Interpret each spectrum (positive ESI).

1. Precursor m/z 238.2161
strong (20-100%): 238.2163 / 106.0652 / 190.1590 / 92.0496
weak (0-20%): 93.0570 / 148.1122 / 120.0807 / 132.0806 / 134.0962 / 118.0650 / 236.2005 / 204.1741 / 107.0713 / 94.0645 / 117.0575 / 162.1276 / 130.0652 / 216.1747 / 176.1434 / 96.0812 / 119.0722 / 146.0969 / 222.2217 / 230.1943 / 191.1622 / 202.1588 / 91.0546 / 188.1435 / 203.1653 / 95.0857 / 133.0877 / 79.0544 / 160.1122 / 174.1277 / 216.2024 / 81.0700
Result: Tentative formulas, best first: C15H28NO+ (74% of fragment height). Top candidate: [M+H]+ of C15H27NO. Under C15H28NO+: peaks explained: 106.0652 C7H8N+, 96.0812 C6H10N+, 95.0857 C7H11+, 94.0645 C6H8N+, 92.0496 C6H6N+, 91.0546 C7H7+, 81.0700 C6H9+, 79.0544 C6H7+. Elutes at 406 s.

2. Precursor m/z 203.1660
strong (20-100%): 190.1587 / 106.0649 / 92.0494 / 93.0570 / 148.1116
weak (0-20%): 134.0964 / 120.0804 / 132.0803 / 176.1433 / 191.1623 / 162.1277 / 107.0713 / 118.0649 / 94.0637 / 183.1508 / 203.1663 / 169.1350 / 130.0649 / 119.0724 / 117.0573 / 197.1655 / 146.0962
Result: Not annotated. Elutes at 407 s.

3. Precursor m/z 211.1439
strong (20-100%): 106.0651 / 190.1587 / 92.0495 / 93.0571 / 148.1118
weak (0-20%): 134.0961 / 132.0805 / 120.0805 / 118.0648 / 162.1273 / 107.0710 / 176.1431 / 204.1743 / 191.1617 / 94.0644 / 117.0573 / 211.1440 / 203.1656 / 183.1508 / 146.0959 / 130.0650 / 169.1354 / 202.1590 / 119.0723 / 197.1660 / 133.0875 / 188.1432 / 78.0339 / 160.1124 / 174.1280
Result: C11H19N2O2+; most likely C11H18N2O2 as [M+H]+. No structure assigned. Estimated probability 0.85. Elutes at 408 s.
Assigned peaks: 78.0339 C5H4N+ (loss of C6H15NO2); 92.0495 C6H6N+ (loss of C5H13NO2); 94.0644 C6H8N+ (loss of C5H11NO2); 106.0651 C7H8N+ (loss of C4H11NO2); 118.0648 C8H8N+ (loss of C3H11NO2); 130.0650 C9H8N+ (loss of C2H11NO2); 211.1440 C11H19N2O2+ precursor

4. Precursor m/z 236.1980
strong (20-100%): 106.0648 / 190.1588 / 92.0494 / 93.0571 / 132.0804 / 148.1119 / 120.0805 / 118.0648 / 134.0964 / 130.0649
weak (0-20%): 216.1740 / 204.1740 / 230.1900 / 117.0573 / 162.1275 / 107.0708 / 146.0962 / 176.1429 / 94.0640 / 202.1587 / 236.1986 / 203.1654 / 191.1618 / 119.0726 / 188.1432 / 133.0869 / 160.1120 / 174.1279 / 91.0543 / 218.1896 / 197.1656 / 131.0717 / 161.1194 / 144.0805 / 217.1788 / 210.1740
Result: C15H26NO+; most likely C15H25NO as [M+H]+. No structure assigned. Estimated probability 0.73. Elutes at 410 s.
Assigned peaks: 91.0543 C7H7+ (loss of C8H19NO); 92.0494 C6H6N+ (loss of C9H20O); 94.0640 C6H8N+ (loss of C9H18O); 106.0648 C7H8N+ (loss of C8H18O); 118.0648 C8H8N+ (loss of C7H18O); 236.1986 C15H26NO+ precursor

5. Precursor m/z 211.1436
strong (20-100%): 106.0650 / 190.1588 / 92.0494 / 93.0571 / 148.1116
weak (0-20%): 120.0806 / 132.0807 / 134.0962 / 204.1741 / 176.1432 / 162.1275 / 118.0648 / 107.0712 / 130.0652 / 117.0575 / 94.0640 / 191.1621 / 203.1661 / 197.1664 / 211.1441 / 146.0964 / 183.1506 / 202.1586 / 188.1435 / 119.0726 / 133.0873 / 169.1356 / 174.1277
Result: C11H19N2O2+; most likely C11H18N2O2 as [M+H]+. No structure assigned. Estimated probability 0.85. Elutes at 411 s.
Assigned peaks: 92.0494 C6H6N+ (loss of C5H13NO2); 94.0640 C6H8N+ (loss of C5H11NO2); 106.0650 C7H8N+ (loss of C4H11NO2); 118.0648 C8H8N+ (loss of C3H11NO2); 130.0652 C9H8N+ (loss of C2H11NO2); 211.1441 C11H19N2O2+ precursor

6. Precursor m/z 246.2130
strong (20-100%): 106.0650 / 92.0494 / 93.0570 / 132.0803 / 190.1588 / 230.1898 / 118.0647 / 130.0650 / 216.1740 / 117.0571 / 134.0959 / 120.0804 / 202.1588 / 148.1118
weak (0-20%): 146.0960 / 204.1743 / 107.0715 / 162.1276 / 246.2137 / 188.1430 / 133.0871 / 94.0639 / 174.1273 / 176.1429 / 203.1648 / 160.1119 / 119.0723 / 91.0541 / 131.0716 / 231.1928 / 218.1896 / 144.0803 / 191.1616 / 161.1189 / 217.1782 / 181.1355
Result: Not annotated. Elutes at 415 s.

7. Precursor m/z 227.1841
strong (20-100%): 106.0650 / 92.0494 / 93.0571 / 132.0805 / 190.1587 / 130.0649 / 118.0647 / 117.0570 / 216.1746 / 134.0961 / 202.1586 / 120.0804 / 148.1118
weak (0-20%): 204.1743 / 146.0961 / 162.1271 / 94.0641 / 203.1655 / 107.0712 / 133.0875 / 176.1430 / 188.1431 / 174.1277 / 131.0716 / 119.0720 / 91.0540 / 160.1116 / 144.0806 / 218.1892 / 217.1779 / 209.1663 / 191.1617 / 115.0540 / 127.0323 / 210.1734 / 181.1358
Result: Unknown. Elutes at 417 s.

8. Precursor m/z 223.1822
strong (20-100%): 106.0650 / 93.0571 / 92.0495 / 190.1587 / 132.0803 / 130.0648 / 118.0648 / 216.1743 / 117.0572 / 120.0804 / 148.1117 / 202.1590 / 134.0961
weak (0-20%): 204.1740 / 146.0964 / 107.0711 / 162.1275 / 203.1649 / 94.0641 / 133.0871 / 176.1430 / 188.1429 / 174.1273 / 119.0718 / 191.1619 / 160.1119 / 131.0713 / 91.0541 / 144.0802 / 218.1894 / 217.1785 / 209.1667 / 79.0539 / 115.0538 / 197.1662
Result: Low-mass fragments fit 106.0650 C7H8N+, 92.0495 C6H6N+, 91.0541 C7H7+. Elutes at 418 s.

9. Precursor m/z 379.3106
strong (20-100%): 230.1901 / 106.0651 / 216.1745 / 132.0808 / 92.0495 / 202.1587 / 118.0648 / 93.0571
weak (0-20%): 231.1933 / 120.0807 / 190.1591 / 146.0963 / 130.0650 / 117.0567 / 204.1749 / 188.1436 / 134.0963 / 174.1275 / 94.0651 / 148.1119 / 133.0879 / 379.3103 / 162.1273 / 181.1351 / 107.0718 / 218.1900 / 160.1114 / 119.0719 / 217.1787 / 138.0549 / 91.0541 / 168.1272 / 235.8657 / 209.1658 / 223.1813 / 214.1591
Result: Low-mass fragments fit 130.0650 C9H8N+, 118.0648 C8H8N+, 106.0651 C7H8N+, 94.0651 C6H8N+, 92.0495 C6H6N+, 91.0541 C7H7+. Often a marker: 130.0650 (indole methylene); isomers are possible. Tentative formulas, best first: C26H39N2+ (96% of fragment height). Elutes at 418 s.

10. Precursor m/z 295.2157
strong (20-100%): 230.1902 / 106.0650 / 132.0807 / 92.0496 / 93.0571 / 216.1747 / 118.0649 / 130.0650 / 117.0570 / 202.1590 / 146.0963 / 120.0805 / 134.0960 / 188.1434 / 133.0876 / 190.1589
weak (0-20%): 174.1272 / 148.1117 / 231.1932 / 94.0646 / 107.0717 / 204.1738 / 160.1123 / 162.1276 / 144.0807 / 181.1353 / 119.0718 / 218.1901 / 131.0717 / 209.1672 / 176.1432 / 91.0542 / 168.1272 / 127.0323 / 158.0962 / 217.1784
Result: Tentative formulas, best first: C20H27N2+ (97% of fragment height). Top candidate: [M+H]+ of C20H26N2. Under C20H27N2+: fragments: 130.0650 C9H8N+, 118.0649 C8H8N+, 106.0650 C7H8N+, 94.0646 C6H8N+, 92.0496 C6H6N+, 91.0542 C7H7+. Elutes at 418 s.

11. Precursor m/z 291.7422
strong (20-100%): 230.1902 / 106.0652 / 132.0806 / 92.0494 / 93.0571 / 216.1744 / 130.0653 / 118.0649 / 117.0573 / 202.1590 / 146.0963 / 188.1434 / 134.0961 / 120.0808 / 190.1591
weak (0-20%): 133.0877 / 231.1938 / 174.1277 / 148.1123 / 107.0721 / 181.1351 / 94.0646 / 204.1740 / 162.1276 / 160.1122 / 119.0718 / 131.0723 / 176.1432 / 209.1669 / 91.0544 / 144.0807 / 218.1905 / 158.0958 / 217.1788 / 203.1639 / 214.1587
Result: Low-mass fragments fit 91.0544 C7H7+. Elutes at 419 s.

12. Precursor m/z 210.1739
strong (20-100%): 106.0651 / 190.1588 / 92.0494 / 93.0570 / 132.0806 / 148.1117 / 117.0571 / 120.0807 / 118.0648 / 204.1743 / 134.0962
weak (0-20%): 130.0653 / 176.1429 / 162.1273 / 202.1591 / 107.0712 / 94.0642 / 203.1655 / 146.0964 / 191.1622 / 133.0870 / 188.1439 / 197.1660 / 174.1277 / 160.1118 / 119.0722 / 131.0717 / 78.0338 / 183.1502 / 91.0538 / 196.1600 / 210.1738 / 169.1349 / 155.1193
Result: Unknown. Elutes at 419 s.

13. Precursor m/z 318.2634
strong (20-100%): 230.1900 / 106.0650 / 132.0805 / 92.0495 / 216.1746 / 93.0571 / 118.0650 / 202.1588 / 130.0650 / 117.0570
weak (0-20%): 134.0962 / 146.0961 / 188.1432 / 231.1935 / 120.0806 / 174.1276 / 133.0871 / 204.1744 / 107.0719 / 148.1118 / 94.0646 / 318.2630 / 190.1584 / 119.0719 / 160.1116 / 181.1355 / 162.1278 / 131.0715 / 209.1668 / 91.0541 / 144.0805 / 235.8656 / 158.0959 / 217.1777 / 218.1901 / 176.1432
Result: Low-mass fragments fit 118.0650 C8H8N+, 106.0650 C7H8N+, 92.0495 C6H6N+, 91.0541 C7H7+. Tentative formulas, best first: C17H36NO4+ (96% of fragment height). Elutes at 420 s.

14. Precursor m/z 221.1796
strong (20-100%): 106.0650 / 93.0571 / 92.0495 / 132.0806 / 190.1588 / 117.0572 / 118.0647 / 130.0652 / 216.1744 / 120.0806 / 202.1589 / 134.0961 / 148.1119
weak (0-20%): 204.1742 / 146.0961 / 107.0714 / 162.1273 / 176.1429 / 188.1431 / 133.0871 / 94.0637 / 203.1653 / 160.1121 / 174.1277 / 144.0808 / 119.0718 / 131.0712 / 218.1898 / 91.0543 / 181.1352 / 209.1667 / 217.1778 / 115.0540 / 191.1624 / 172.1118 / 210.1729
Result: Unassigned. Elutes at 420 s.

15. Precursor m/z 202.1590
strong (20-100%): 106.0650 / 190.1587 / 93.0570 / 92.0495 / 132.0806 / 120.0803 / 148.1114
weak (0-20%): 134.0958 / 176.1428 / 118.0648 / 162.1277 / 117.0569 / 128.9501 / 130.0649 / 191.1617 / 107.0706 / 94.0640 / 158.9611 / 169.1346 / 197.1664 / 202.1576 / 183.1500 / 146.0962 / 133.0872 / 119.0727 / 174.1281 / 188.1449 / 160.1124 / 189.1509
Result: C14H20N+; most likely C14H19N as [M+H]+. No structure assigned. Estimated probability 0.75. Elutes at 421 s.
Assigned peaks: 92.0495 C6H6N+ (loss of C8H14); 94.0640 C6H8N+ (loss of C8H12); 106.0650 C7H8N+ (loss of C7H12); 118.0648 C8H8N+ (loss of C6H12); 130.0649 C9H8N+ (loss of C5H12)

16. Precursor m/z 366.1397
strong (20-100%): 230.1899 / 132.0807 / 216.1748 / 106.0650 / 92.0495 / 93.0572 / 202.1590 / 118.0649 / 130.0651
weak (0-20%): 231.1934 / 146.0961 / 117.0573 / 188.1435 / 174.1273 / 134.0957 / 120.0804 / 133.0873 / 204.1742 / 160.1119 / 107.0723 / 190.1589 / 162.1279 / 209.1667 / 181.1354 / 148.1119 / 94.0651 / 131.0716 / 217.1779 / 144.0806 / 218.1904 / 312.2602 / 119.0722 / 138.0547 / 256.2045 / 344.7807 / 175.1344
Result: Low-mass fragments fit 130.0651 C9H8N+, 118.0649 C8H8N+, 106.0650 C7H8N+, 94.0651 C6H8N+, 92.0495 C6H6N+. Often a marker: 130.0651 (indole methylene); isomers are possible. Tentative formulas, best first: C18H25ClN3OS+ (96% of fragment height). Elutes at 422 s.

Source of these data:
Organism: Xestospongia (sponge)
Material: frozen sponge tissue
Method: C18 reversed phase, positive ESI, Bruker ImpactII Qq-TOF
Extract: dichloromethane-methanol (1:1)
Setting: Solomon Islands
Study: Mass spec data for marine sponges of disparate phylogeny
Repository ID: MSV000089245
